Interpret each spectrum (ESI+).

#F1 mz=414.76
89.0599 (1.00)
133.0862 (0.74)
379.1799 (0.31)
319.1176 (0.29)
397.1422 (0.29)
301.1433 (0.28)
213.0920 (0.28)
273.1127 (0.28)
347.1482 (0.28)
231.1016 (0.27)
Fragments with one fitting formula: 133.0862 C6H13O3+, 89.0599 C4H9O2+. Retention time: 5.2 min.

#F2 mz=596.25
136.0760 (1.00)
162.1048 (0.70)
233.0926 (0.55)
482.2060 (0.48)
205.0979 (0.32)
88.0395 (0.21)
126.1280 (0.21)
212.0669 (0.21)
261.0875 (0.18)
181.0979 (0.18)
Fragments with one fitting formula: 136.0760 C8H10NO+, 126.1280 C8H16N+, 88.0395 C3H6NO2+. Retention time: 6.9 min.

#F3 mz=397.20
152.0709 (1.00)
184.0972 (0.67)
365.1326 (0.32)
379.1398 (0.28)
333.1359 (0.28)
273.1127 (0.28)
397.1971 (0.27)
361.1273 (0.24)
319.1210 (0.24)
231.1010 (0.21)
Fragments with one fitting formula: 152.0709 C8H10NO2+. Retention time: 4.6 min.

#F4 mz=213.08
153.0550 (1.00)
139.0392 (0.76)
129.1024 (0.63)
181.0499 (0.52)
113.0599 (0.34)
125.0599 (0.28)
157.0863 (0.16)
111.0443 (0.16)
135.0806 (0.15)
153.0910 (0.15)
Fragments with one fitting formula: 135.0806 C9H11O+. Retention time: 4.5 min.

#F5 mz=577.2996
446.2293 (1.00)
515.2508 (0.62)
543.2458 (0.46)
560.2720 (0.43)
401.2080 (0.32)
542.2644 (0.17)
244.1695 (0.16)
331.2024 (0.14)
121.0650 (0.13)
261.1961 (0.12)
Fragments with one fitting formula: 121.0650 C8H9O+. Retention time: 6.5 min.

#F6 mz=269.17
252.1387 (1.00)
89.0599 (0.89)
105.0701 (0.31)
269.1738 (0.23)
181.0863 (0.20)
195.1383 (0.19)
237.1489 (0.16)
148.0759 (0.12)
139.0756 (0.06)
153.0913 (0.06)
Fragments with one fitting formula: 105.0701 C8H9+, 89.0599 C4H9O2+. Retention time: 5.2 min.

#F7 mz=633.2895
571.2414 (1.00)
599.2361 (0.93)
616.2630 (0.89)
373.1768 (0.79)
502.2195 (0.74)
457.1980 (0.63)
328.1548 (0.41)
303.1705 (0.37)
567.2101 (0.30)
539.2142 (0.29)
Not annotated. Retention time: 5.7 min.

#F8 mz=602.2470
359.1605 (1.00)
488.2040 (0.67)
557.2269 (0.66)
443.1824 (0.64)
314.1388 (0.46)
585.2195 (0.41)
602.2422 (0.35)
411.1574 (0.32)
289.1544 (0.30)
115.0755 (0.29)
Fragments with one fitting formula: 115.0755 C6H11O2+. Retention time: 4.5 min.

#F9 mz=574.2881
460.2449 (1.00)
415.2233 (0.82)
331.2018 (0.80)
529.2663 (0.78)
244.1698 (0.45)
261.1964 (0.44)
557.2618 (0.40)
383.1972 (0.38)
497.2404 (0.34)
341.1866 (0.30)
Not annotated. Retention time: 7.0 min.

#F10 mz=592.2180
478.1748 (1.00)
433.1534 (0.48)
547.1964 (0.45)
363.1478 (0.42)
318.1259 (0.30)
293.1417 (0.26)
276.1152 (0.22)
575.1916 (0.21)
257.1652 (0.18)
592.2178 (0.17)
No annotation. Retention time: 6.7 min.

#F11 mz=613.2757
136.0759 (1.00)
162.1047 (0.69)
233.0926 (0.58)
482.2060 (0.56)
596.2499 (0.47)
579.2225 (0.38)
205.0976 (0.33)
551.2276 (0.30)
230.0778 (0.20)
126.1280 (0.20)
Fragments with one fitting formula: 136.0759 C8H10NO+, 126.1280 C8H16N+. Retention time: 6.9 min.

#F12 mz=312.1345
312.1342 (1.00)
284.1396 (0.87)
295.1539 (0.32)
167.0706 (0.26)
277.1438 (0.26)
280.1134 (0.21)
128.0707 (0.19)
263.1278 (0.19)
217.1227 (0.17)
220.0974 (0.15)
Probably not a sample metabolite as such: calcium adduct ion, CaC11H25N2O4Na+. Confidence 0.52. Retention time: 7.1 min.

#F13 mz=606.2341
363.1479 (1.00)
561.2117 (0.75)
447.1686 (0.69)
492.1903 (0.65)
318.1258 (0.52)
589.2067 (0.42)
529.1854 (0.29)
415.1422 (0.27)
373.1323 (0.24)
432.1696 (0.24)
Not annotated. Retention time: 7.3 min.

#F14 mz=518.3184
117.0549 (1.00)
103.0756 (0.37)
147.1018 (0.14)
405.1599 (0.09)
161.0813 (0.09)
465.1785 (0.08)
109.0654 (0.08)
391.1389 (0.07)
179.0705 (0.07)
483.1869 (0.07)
Fragments with one fitting formula: 161.0813 C7H13O4+, 147.1018 C7H15O3+, 117.0549 C5H9O3+, 109.0654 C7H9O+, 103.0756 C5H11O2+. Retention time: 5.5 min.

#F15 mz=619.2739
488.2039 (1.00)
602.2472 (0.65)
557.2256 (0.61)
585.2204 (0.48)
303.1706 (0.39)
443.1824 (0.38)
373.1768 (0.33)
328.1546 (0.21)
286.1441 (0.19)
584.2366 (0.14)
No annotation. Retention time: 5.2 min.

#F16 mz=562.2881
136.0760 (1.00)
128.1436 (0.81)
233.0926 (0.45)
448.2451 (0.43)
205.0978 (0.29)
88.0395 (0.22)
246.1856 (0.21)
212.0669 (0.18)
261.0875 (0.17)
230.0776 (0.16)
Fragments with one fitting formula: 136.0760 C8H10NO+, 128.1436 C8H18N+, 88.0395 C3H6NO2+. Retention time: 7.1 min.

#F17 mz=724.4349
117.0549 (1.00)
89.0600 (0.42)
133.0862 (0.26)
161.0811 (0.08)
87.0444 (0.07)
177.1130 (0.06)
Fragments with one fitting formula: 161.0811 C7H13O4+, 133.0862 C6H13O3+, 117.0549 C5H9O3+, 89.0600 C4H9O2+, 87.0444 C4H7O2+. Retention time: 5.5 min.

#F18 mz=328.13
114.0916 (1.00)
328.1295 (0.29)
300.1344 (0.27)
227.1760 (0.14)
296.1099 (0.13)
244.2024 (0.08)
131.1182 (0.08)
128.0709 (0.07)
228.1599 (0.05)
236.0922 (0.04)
Fragments with one fitting formula: 131.1182 C6H15N2O+, 128.0709 C6H10NO2+, 114.0916 C6H12NO+. Retention time: 4.8 min.

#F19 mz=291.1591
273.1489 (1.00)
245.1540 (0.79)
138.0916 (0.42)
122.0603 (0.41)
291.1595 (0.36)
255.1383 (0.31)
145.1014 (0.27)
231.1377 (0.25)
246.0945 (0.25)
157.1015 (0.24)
Fragments with one fitting formula: 157.1015 C12H13+, 145.1014 C11H13+, 138.0916 C8H12NO+. Retention time: 6.5 min.

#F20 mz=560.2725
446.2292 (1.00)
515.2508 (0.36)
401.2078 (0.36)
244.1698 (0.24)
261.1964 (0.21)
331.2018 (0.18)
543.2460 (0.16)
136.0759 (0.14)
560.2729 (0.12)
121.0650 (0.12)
Fragments with one fitting formula: 136.0759 C8H10NO+, 121.0650 C8H9O+. Retention time: 6.5 min.

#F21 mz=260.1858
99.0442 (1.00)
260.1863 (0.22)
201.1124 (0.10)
Fragments with one fitting formula: 99.0442 C5H7O2+. Retention time: 4.3 min.

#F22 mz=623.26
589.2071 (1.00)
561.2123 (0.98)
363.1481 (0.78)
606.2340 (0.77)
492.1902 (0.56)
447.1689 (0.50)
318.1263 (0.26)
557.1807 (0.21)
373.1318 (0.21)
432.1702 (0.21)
No confident match or formula. Retention time: 7.3 min.

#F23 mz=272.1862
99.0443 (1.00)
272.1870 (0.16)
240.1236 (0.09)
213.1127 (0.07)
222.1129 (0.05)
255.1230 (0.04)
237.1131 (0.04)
Fragments with one fitting formula: 99.0443 C5H7O2+. Retention time: 4.9 min.

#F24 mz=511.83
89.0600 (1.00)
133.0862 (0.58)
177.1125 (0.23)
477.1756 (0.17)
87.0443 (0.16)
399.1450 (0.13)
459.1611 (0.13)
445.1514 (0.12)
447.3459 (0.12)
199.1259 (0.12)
Fragments with one fitting formula: 133.0862 C6H13O3+, 89.0600 C4H9O2+, 87.0443 C4H7O2+. Retention time: 5.6 min.

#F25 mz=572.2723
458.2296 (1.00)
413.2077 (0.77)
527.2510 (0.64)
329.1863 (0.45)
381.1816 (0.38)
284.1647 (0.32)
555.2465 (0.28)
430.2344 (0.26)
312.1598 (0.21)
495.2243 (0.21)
Not annotated. Retention time: 6.8 min.

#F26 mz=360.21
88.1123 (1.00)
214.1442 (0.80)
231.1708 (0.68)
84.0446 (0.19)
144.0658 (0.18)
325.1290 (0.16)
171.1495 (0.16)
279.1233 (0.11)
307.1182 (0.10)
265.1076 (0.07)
Fragments with one fitting formula: 171.1495 C9H19N2O+, 144.0658 C6H10NO3+, 88.1123 C5H14N+, 84.0446 C4H6NO+. Retention time: 4.2 min.

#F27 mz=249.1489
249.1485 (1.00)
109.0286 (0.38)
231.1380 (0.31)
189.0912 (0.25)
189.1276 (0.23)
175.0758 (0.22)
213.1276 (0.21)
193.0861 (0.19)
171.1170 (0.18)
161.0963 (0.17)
Fragments with one fitting formula: 171.1170 C13H15+, 109.0286 C6H5O2+. Retention time: 6.6 min.

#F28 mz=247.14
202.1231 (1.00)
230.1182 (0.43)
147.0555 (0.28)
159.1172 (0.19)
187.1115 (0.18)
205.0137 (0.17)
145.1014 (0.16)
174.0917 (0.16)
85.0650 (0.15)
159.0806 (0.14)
Fragments with one fitting formula: 85.0650 C5H9O+. Retention time: 5.0 min.

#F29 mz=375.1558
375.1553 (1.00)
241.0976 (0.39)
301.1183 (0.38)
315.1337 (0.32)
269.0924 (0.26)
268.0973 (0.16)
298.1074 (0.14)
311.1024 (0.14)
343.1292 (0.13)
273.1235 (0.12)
Unknown. Retention time: 6.2 min.

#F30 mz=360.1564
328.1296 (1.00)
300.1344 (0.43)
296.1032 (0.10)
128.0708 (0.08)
Fragments with one fitting formula: 128.0708 C6H10NO2+. Retention time: 5.3 min.

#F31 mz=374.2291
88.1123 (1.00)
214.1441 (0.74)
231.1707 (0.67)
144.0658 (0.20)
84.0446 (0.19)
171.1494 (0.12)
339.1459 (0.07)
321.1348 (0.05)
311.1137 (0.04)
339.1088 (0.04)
Fragments with one fitting formula: 171.1494 C9H19N2O+, 144.0658 C6H10NO3+, 88.1123 C5H14N+, 84.0446 C4H6NO+. Retention time: 4.5 min.

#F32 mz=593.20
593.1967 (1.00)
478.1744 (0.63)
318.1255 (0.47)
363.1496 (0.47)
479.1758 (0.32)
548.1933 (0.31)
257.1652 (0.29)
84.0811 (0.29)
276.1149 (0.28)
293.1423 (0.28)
Fragments with one fitting formula: 84.0811 C5H10N+. Retention time: 6.9 min.

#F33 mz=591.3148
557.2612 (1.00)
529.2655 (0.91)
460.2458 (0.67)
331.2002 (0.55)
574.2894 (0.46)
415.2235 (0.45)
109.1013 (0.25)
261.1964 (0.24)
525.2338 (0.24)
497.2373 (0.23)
Fragments with one fitting formula: 109.1013 C8H13+. Retention time: 7.0 min.

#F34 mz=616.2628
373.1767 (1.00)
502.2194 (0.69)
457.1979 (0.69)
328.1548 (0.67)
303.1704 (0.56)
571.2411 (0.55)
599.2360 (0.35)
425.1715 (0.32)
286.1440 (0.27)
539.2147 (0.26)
No confident match or formula. Retention time: 5.7 min.

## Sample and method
Source given for the study: environmental samples
MS platform: Q Exactive
Run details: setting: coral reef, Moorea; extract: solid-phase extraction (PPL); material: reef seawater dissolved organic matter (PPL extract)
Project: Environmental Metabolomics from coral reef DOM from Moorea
